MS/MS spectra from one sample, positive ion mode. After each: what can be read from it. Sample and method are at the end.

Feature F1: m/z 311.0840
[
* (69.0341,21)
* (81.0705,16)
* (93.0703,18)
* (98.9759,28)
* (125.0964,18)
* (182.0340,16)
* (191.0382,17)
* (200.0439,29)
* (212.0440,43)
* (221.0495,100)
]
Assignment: Probably not a sample metabolite as such: calcium adduct ion, CaC10H23O6S+. This scan alone may not settle the call. Confidence 0.69. Retention time: 0.4 min.

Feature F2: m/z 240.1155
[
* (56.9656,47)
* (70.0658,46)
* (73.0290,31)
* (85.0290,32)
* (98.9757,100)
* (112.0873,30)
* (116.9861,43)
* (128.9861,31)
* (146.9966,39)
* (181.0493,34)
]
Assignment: Reads as metal adduct ion. Confidence 0.70. Retention time: 0.3 min.

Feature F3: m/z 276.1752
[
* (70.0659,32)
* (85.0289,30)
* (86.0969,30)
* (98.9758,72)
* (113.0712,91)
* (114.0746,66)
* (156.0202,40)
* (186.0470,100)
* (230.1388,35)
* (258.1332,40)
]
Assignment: Reads as inorganic or metal-containing ion. This scan alone may not settle the call. Confidence 0.78. Retention time: 0.3 min.

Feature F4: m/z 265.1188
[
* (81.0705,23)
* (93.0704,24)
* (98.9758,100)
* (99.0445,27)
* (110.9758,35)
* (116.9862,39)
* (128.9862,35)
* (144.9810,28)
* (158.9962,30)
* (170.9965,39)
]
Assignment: Composition C13H17N2O4+; not identified further. This scan alone may not settle the call. Retention time: 0.5 min.

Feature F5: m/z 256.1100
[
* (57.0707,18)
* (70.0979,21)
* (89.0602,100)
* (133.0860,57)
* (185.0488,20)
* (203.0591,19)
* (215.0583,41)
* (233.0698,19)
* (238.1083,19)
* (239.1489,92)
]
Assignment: Low-mass fragments fit 89.0602 C4H9O2+, 57.0707 C4H9+. Formula: undetermined. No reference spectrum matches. Retention time: 0.6 min.

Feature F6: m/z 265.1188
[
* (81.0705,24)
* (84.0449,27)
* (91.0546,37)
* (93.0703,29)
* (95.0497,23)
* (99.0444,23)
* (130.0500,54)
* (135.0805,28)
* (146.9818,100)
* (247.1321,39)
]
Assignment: Likely formula C13H16N2O4 ([M+H]+, ion C13H17N2O4+). Confidence 0.74. Retention time: 1.3 min.
Peak formulas, by exact mass: 81.0705: C6H9+; 84.0449: C4H6NO+; 91.0546: C7H7+; 93.0703: C7H9+; 95.0497: C6H7O+; 99.0444: C5H7O2+; 130.0500: C5H8NO3+; 135.0805: C9H11O+
Chance of each structure for C13H16N2O4 [M+H]+: Phenylacetylglutamine, NC(=O)CCC(NC(=O)Cc1ccccc1)C(=O)O 0.15; none of these 0.85

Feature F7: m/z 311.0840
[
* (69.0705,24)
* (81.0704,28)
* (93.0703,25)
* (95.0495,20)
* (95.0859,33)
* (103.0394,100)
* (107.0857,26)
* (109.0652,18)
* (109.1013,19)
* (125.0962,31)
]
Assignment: Probably not a sample metabolite as such: calcium adduct ion, CaC16H17NO3+. This scan alone may not settle the call. Confidence 0.72. Retention time: 1.6 min.

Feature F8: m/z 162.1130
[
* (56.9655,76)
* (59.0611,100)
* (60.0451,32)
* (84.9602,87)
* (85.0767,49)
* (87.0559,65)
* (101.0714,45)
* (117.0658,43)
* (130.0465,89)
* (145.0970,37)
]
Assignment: Tentative composition C7H16NO3+. Much of the strong signal is not assigned to this ion. Retention time: 1.2 min.

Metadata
Source given for the study: chemicals
Mass spectrometer: Q Exactive Plus
Sample metadata: setting: Floor surface; dose: 1 uM; material: phenylacetyl L-glutamine; time: 10080 min
Dataset: Swabbing Project Massive Documents data
Keywords: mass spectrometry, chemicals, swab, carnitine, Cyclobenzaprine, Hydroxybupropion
